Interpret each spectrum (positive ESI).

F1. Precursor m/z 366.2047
70.065(26) [C4H8N+]  72.081(69) [C4H10N+]  74.061(13) [C3H8NO+]  84.045(18) [C4H6NO+]  84.081(14) [C5H10N+]  86.096(49) [C5H12N+]
102.055(13) [C4H8NO2+]  107.049(21) [C7H7O+]  110.071(50) [C5H8N3+]  116.071(10) [C5H10NO2+]  120.081(100) [C8H10N+]  121.086(9)
129.102(14) [C6H13N2O+]  130.086(27) [C6H12NO2+]  136.076(40) [C8H10NO+]  166.086(20) [C9H12NO2+]  173.095(13)  175.110(15)
178.134(15) [C10H16N3+ loss of C8H12O5]  190.123(24) [C12H16NO+ loss of C6H12N2O4]  201.089(8)  203.106(15) [C13H15O2+ loss of C5H13N3O3]  219.149(41) [C13H19N2O+ loss of C5H9NO4]  223.155(41) [C10H23O5+ loss of C8H5N3]
247.144(10) [C14H19N2O2+ loss of C4H9NO3]  249.128(10)  249.159(15) [C14H21N2O2+ loss of C4H7NO3]  251.150(43)
-> Tentatively Val-Thr-Phe, CC(C)C(N)C(=O)NC(C(=O)NC(Cc1ccccc1)C(=O)O)C(C)O or a related isomer (C18H27N3O5, [M+H]+). Confidence 0.51. Eluted at 98 s.

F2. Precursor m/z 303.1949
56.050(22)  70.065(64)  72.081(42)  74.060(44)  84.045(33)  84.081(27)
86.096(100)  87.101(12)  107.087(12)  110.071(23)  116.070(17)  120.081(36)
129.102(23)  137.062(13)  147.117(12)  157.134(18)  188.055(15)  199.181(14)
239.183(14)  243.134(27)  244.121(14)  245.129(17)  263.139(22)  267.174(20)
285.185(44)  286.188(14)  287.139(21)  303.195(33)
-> Neutral losses: H2O to 285.185, 2 H2O to 267.174, C3H9N to 244.121. Low-mass fragments fit 147.117 C11H15+, 107.087 C8H11+, 86.096 C5H12N+, 84.081 C5H10N+, 84.045 C4H6NO+, 74.060 C3H8NO+, 72.081 C4H10N+, 70.065 C4H8N+, 56.050 C3H6N+. Commonly read as 86.096 (leucine or isoleucine immonium), 84.081 (lysine or pipecolate immonium), 84.045 (glutamate or glutamine fragment), though other structures fit. Eluted at 99 s.

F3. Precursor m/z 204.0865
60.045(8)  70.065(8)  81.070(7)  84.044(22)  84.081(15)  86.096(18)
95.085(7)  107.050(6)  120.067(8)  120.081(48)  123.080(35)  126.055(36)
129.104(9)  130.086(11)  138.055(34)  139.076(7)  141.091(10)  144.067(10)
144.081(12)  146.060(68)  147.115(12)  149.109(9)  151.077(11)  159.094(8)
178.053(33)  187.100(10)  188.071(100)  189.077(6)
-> Tentative composition C8H14NO5+. Much of the strong signal is not assigned to this ion. Eluted at 98 s.

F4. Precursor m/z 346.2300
70.065(16) [C4H8N+]  72.081(20) [C4H10N+]  84.081(7) [C5H10N+]  86.096(100) [C5H12N+]  87.100(7)  171.152(5)
199.181(34) [C11H23N2O+ loss of C5H9NO4]  200.185(5)  202.108(8) [C9H16NO4+ loss of C7H16N2O]  215.140(7) [C10H19N2O3+ loss of C6H13NO2]  227.175(12) [C12H23N2O2+ loss of C4H9NO3]  233.150(4) [C10H21N2O4+ loss of C6H11NO]
-> Tentatively Leu-Leu-Thr, CC(C)CC(N)C(=O)NC(CC(C)C)C(=O)NC(C(=O)O)C(C)O or a related isomer (C16H31N3O5, [M+H]+). Confidence 0.51. Eluted at 97 s.

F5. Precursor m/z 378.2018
70.065(100) [C4H8N+]  72.081(42) [C4H10N+]  84.044(10) [C4H6NO+]  84.081(9) [C5H10N+]  86.096(37) [C5H12N+]  102.056(6) [C4H8NO2+]
110.072(10) [C5H8N3+]  116.071(47) [C5H10NO2+]  120.081(24) [C8H10N+]  130.051(5)  136.076(37) [C8H10NO+]  169.134(39) [C9H17N2O+]
171.151(7)  197.128(18) [C10H17N2O2+ loss of C9H11NO3]  231.098(11) [C9H15N2O5+ loss of C10H13N]  232.118(15) [C10H18NO5+ loss of C9H10N2]  233.123(5)  235.144(15) [C13H19N2O2+ loss of C6H9NO3]
263.144(6)  279.138(5)  323.199(4) [C17H27N2O4+ loss of C2HNO]  378.206(5) [C19H28N3O5+ (precursor)]
-> Tentatively Val-Tyr-Pro, CC(C)C(N)C(=O)NC(Cc1ccc(O)cc1)C(=O)N1CCCC1C(=O)O or a related isomer (C19H27N3O5, [M+H]+). Confidence 0.52. Eluted at 98 s.
Chance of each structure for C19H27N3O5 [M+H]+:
Val-Tyr-Pro, CC(C)C(N)C(=O)NC(Cc1ccc(O)cc1)C(=O)N1CCCC1C(=O)O: 0.25
Tyr-Val-Pro, CC(C)C(NC(=O)C(N)Cc1ccc(O)cc1)C(=O)N1CCCC1C(=O)O: 0.21
something else: 0.54

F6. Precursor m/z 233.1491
56.050(5) [C3H6N+ loss of C7H15NO4]  60.045(13) [C2H6NO+ loss of C8H15NO3]  69.070(5) [C5H9+ loss of C5H12N2O4]  70.065(17) [C4H8N+ loss of C6H13NO4]  72.081(27) [C4H10N+ loss of C6H11NO4]  74.060(78) [C3H8NO+ loss of C7H13NO3]
84.045(10) [C4H6NO+ loss of C6H15NO3]  84.081(15) [C5H10N+ loss of C5H11NO4]  86.096(100) [C5H12N+ loss of C5H9NO4]  87.101(12)  88.022(11)  104.071(23) [C4H10NO2+ loss of C6H11NO2]
107.050(5) [C7H7O+ loss of C3H14N2O3]  110.072(9)  116.072(5) [C5H10NO2+ loss of C5H11NO2]  120.067(4) [C4H10NO3+ loss of C6H11NO]  120.082(11)  124.076(15) [C7H10NO+ loss of C3H11NO3]
130.051(8) [C5H8NO3+ loss of C5H13NO]  132.102(19) [C6H14NO2+ loss of C4H7NO2]  146.118(16) [C7H16NO2+ loss of C3H5NO2]  156.079(5)  173.131(12)  175.077(8)
186.115(4)  187.147(11)  216.142(14)  233.153(11)
-> Likely formula C10H20N2O4 ([M+H]+, ion C10H21N2O4+). A better scan would help confirm this. Confidence 0.92. Eluted at 100 s.

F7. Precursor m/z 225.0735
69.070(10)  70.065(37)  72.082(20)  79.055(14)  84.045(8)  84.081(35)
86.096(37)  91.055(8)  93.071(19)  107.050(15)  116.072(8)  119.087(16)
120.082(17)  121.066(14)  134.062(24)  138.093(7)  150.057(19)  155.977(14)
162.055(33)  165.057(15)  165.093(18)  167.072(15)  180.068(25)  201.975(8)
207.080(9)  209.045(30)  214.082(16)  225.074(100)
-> Tentative composition C6H13N2O7+. Possibly formed in the source. Eluted at 98 s.

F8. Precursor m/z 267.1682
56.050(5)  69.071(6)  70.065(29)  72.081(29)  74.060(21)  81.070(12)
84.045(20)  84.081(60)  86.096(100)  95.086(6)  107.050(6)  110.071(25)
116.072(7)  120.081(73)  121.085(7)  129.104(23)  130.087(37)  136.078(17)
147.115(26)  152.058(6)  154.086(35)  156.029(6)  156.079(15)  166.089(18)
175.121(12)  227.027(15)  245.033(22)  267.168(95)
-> Low-mass fragments fit 116.072 C5H10NO2+, 95.086 C7H11+, 86.096 C5H12N+, 84.081 C5H10N+, 84.045 C4H6NO+, 81.070 C6H9+, 74.060 C3H8NO+, 72.081 C4H10N+, 70.065 C4H8N+, 69.071 C5H9+, 56.050 C3H6N+. Commonly read as 86.096 (leucine or isoleucine immonium), 84.081 (lysine or pipecolate immonium), 84.045 (glutamate or glutamine fragment), though other structures fit. Eluted at 99 s.

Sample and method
Source: Mus musculus
MS platform: Q Exactive
This injection: treatment: intermittent hypoxia and hypercapnia; medium: high-fat diet; genotype: Ldlr knockout; material: feces; method: RPLC positive mode Q Exactive; time: age 14 weeks; health: obstructive sleep apnea model
Title: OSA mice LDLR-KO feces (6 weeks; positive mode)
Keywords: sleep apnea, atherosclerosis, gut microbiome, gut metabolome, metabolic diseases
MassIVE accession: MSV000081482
